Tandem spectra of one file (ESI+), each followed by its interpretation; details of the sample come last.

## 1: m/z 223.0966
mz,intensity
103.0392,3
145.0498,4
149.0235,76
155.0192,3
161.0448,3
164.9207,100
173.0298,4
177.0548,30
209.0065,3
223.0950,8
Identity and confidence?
The ion is C12H15O4+. Confidence 0.99. It comes off at 233 s.

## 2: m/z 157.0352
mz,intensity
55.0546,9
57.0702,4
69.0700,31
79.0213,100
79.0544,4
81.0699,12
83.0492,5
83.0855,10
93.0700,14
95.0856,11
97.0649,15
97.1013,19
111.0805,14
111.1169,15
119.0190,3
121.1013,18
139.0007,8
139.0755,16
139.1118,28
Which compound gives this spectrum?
Ion formula probably C4H13O2S2+. Much of the strong signal is not assigned to this ion. It comes off at 233 s.

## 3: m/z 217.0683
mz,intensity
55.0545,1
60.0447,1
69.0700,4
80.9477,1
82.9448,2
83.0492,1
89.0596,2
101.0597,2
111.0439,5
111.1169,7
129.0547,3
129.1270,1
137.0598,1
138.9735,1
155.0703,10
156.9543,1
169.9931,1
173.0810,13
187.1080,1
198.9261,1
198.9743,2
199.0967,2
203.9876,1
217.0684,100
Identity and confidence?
Ion formula probably C7H14NaO6+. This ion alone may not settle the call. It comes off at 233 s.

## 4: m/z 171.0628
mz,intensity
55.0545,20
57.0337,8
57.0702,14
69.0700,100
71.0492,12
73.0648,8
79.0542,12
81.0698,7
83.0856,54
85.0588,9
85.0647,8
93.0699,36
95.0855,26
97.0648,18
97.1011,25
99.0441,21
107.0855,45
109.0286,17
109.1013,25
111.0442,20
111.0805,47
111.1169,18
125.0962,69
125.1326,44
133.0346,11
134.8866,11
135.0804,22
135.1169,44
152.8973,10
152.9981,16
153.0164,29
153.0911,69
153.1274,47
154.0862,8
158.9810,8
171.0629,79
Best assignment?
C6H12NaO4+; most likely C6H12O4 as [M+Na]+. No structure assigned. It comes off at 234 s.

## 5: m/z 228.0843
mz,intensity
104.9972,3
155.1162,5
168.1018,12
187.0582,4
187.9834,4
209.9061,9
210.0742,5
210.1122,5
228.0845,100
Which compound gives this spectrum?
Ion formula probably C8H15NNaO5+. This spectrum alone may not be enough to confirm it. It comes off at 234 s.

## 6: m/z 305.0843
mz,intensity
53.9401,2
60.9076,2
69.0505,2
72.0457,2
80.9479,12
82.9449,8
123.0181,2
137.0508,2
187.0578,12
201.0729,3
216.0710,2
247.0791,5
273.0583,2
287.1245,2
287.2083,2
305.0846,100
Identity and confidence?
C10H18NaO9+; most likely C10H18O9 as [M+Na]+. No structure assigned. It comes off at 234 s.

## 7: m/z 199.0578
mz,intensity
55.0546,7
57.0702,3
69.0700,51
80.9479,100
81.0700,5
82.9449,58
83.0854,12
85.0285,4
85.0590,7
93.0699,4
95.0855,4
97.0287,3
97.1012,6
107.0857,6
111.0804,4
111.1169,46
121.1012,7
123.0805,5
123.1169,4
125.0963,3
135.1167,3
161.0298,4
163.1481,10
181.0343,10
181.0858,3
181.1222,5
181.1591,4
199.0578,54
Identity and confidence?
Ion formula probably C7H12NaO5+. Much of the strong signal is not assigned to this ion. It comes off at 235 s.

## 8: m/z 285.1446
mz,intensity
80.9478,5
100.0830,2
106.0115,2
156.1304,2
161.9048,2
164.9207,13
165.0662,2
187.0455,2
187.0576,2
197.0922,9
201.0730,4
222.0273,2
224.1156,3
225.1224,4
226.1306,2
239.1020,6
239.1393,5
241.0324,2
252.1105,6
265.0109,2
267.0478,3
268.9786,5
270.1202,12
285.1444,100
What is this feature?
Ion formula probably C13H21N2O5+. It comes off at 235 s.

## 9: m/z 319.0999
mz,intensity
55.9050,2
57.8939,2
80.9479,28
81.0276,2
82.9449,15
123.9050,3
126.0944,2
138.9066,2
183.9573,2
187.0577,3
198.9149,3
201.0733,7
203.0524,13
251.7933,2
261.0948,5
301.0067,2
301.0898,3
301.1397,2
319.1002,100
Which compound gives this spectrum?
C11H20NaO9+; most likely C11H20O9 as [M+Na]+. No structure assigned. It comes off at 235 s.

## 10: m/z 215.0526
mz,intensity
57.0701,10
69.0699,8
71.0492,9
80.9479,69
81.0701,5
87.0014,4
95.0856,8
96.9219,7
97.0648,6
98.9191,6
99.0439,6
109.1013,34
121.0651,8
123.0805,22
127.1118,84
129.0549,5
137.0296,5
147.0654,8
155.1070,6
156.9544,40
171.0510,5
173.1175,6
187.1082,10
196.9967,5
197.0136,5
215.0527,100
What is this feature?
Ion formula probably C7H12NaO6+. It comes off at 236 s.

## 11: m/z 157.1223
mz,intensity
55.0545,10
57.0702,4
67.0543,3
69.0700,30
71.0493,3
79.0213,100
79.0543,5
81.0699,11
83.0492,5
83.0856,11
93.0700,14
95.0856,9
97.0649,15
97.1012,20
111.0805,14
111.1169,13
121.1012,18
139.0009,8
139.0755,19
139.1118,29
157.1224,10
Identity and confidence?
C9H17O2+; most likely C9H16O2 as [M+H]+. No structure assigned. Confidence 0.95. It comes off at 237 s.
Structure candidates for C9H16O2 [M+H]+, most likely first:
  Delta-nonalactone, CCCCC1CCCC(=O)O1, p=0.10
  something else, p=0.90

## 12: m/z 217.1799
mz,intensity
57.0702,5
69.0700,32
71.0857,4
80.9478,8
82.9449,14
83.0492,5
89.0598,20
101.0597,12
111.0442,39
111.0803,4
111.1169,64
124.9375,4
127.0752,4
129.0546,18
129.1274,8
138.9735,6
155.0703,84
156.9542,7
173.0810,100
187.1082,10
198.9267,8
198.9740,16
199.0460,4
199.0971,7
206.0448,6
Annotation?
C12H25O3+; most likely C12H24O3 as [M+H]+. No structure assigned. It comes off at 238 s.

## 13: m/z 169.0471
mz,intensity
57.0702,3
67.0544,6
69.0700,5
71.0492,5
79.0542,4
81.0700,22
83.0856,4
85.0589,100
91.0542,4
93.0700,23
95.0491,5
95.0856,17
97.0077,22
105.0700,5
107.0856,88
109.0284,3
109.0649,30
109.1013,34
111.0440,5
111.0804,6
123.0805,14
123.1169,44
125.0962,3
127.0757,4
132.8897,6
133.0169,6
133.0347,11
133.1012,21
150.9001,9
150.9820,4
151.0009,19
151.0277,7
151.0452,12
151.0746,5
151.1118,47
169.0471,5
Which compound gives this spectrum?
Ion formula probably C6H10NaO4+. Much of the strong signal is not assigned to this ion. It comes off at 238 s.

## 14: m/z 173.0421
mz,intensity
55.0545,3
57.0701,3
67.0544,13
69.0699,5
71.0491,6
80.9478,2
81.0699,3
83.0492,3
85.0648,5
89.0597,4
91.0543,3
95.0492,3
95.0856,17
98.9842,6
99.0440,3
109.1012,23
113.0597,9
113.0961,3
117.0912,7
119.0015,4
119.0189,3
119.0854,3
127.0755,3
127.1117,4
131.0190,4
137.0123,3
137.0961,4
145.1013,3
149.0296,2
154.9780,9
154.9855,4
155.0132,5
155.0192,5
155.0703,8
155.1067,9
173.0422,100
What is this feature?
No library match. No formula scored well. Low-mass fragments fit 89.0597 C4H9O2+, 71.0491 C4H7O+. Commonly read as 89.0597 (polyethylene glycol unit), though other structures fit. It comes off at 238 s.

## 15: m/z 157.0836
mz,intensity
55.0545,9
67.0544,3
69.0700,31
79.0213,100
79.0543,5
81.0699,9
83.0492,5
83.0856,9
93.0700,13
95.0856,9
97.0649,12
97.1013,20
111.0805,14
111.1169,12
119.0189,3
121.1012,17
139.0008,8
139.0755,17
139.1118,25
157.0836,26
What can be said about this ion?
C6H14NaO3+; most likely C6H14O3 as [M+Na]+. No structure assigned. Much of the strong signal is not assigned to this ion. It comes off at 239 s.

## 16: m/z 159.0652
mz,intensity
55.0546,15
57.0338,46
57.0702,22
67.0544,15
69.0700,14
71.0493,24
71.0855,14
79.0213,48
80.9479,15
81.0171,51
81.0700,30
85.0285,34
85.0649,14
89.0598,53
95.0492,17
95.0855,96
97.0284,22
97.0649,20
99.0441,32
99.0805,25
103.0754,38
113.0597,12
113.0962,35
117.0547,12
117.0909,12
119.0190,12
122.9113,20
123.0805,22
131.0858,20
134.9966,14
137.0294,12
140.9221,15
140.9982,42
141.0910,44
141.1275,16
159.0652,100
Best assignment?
C7H11O4+; most likely C7H10O4 as [M+H]+. No structure assigned. Confidence 0.89. It comes off at 239 s.

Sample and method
Source given for the study: environmental samples
Study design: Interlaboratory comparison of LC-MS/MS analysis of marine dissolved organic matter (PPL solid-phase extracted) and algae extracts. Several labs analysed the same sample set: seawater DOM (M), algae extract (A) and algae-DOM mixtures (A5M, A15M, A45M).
Extract: PPL solid-phase extraction
Method: laboratory 24
Material: algae extract 5% in marine DOM
Title: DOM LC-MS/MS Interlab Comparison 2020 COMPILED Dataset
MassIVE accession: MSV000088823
